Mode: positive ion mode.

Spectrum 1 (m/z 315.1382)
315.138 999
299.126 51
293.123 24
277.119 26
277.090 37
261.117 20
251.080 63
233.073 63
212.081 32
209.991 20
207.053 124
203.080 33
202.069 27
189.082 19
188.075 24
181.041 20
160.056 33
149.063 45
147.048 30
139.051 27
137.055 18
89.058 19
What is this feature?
Unassigned. Retention time: 2.6 min.

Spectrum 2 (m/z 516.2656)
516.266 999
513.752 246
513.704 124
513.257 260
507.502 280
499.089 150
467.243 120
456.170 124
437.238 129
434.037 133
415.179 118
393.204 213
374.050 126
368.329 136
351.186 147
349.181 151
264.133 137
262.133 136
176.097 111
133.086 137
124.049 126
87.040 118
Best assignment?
Tentative composition C22H38N5O9+. This spectrum alone may not be enough to confirm it. Estimated probability 0.58. Retention time: 3.2 min.
Peak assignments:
  133.086 = C6H13O3+
  262.133 = C17H16N3+
  351.186 = C13H27N4O7+ (C9H11NO2 lost)
  393.204 = C20H29N2O6+ (C2H9N3O3 lost)
  415.179 = C17H27N4O8+ (C5H11NO lost)
  437.238 = C21H33N4O6+ (CH5NO3 lost)
  516.266 = C22H38N5O9+ (precursor)

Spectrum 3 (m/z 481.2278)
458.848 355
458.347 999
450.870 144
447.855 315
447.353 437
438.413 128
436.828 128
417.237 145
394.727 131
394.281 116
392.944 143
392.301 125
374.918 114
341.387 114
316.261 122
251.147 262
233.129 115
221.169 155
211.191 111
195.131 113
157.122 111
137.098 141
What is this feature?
Mass differences fit C12H20O10 to 157.122. Low-mass fragments fit 137.098 C9H13O+. Retention time: 3.3 min.

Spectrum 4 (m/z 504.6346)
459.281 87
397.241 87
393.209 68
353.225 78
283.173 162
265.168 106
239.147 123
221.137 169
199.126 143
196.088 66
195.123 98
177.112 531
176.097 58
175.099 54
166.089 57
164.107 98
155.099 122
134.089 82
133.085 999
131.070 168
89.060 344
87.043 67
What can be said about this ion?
Low-mass fragments fit 89.060 C4H9O2+, 87.043 C4H7O2+. Retention time: 3.8 min.

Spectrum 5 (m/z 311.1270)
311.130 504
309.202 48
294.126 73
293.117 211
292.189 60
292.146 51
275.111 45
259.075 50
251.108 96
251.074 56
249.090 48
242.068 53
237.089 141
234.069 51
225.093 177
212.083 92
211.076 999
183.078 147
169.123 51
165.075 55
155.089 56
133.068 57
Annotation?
Ion C19H19O4+, likely [M+H]+ of C19H18O4; structure open. Estimated probability 0.72. Retention time: 3.9 min.
Chance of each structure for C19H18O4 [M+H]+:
  O=C1CCc2ccc(O)c(c2)-c2cc(ccc2O)CCC(=O)C1 (in silico) 0.07
  O=C1C=CC(O)Cc2ccc(O)c(c2)-c2cc(ccc2O)CC1 0.06
  not listed 0.87
Peak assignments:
  211.076 = C14H11O2+ (C5H8O2 lost)
  225.093 = C15H13O2+ (C4H6O2 lost)
  237.089 = C16H13O2+ (C3H6O2 lost)
  249.090 = C17H13O2+ (C2H6O2 lost)
  251.108 = C17H15O2+ (C2H4O2 lost)
  259.075 = C18H11O2+ (CH8O2 lost)
  293.117 = C19H17O3+ (H2O lost)
  311.130 = C19H19O4+ (precursor)

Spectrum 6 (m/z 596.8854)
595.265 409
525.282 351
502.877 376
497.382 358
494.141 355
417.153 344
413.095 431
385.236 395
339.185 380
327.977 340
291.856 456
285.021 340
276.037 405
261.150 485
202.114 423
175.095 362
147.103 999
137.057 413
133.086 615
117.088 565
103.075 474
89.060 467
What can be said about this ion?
Low-mass fragments fit 89.060 C4H9O2+. Retention time: 4.2 min.

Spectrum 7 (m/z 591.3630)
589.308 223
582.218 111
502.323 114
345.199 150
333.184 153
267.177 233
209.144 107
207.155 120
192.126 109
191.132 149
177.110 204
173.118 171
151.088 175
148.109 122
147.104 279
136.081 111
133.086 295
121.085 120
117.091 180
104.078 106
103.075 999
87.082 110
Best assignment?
Low-mass fragments fit 121.085 C5H13O3+, 87.082 C5H11O+. Retention time: 4.5 min.

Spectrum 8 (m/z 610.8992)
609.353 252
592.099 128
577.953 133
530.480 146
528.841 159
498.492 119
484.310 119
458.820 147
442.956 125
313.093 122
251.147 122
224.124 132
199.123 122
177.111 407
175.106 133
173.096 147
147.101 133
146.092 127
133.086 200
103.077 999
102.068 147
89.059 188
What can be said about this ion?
Low-mass fragments fit 103.077 C5H11O2+, 89.059 C4H9O2+. Retention time: 4.6 min.

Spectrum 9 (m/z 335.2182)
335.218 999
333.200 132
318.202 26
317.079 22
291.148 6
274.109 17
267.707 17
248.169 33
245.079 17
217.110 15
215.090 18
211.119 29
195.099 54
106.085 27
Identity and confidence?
Low-mass fragments fit 106.085 C4H12NO2+. Tentative formulas, best first: C15H31N2O6+, score 0.12. Retention time: 5.3 min.

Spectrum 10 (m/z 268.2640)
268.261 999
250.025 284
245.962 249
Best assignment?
Tentative composition C17H34NO+. Another ion of the same compound would help confirm this. Retention time: 5.3 min.

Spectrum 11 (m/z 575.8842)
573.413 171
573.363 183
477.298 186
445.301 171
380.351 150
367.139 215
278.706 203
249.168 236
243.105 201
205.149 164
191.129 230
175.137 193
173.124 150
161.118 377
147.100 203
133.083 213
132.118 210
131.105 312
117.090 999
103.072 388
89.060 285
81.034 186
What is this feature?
Low-mass fragments fit 89.060 C4H9O2+. Retention time: 5.8 min.

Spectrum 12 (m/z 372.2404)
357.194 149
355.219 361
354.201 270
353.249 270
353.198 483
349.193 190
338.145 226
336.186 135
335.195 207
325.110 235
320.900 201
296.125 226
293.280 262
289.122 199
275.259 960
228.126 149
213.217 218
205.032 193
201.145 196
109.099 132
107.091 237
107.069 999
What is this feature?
Tentative composition C16H38NO6S+. A better scan would help confirm this. Some main peaks are unassigned, so the spectrum may be mixed. Retention time: 6.0 min.

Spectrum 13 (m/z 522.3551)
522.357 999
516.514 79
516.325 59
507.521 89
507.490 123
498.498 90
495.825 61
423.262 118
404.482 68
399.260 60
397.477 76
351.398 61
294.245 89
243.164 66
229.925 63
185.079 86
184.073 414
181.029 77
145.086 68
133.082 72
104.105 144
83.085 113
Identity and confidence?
Low-mass fragments fit 104.105 C5H14NO+, 83.085 C6H11+. Tentative formulas, best first: C26H53NO7P+, score 0.16. Retention time: 6.1 min.

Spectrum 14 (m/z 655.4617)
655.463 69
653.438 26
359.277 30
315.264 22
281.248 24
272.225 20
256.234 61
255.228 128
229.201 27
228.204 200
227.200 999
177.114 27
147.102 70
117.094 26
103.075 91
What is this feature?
Tentative composition C33H67O12+. Estimated probability 0.54. Retention time: 6.7 min.
Chance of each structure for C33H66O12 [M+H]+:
  CCCCCCCCCCCC(=O)OCCOCCOCCOCCOCCOCCOCCOCCOCCOCCOC 0.10
  not listed 0.90
Peak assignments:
  103.075 = C5H11O2+
  147.102 = C7H15O3+
  227.200 = C14H27O2+
  655.463 = C33H67O12+ (precursor)

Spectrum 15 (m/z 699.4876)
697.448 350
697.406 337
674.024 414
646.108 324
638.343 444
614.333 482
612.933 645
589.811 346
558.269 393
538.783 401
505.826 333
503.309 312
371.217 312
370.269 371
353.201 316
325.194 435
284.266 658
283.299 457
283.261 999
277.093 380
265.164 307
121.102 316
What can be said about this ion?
Tentative composition C35H71O13+. Another ion of the same compound would help confirm this. Some main peaks are unassigned, so the spectrum may be mixed. Retention time: 6.7 min.

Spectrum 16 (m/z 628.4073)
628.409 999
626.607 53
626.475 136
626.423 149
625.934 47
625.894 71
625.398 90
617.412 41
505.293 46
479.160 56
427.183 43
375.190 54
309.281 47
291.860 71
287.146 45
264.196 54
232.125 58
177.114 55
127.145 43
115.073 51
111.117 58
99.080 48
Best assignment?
Low-mass fragments fit 111.117 C8H15+. Retention time: 7.6 min.

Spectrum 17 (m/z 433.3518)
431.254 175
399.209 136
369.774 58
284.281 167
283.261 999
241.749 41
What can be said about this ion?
Tentative composition C24H49O6+. Estimated probability 0.58. Retention time: 7.7 min.
Chance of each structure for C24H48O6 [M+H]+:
  2-[2-[2-(2-hydroxyethoxy)ethoxy]ethoxy]ethyl hexadecanoate, CCCCCCCCCCCCCCCC(=O)OCCOCCOCCOCCO 0.42
  not listed 0.58
Peak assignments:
  283.261 = C18H35O2+ (C6H14O4 lost)

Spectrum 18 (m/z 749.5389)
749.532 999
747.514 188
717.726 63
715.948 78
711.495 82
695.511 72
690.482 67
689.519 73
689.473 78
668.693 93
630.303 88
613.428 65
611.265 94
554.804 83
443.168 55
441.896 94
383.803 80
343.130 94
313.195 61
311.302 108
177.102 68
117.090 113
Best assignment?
Mass differences fit 3 H2O to 695.511, C2H4O2 to 689.519. Retention time: 7.9 min.

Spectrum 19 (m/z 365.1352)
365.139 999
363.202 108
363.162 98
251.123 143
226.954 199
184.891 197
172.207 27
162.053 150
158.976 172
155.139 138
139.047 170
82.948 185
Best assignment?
Mass differences fit C8H13NO5 to 162.053. Retention time: 9.8 min.

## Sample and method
Species: Homo sapiens
Instrument: maXis
Preparation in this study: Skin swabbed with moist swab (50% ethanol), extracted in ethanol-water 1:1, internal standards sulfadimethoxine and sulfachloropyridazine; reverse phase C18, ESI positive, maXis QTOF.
This injection: clinical group: healthy; material: facial skin swab; method: C18 reverse phase, ESI positive, maXis; extract: ethanol-water 1:1
Dataset: Shiseido skin samples
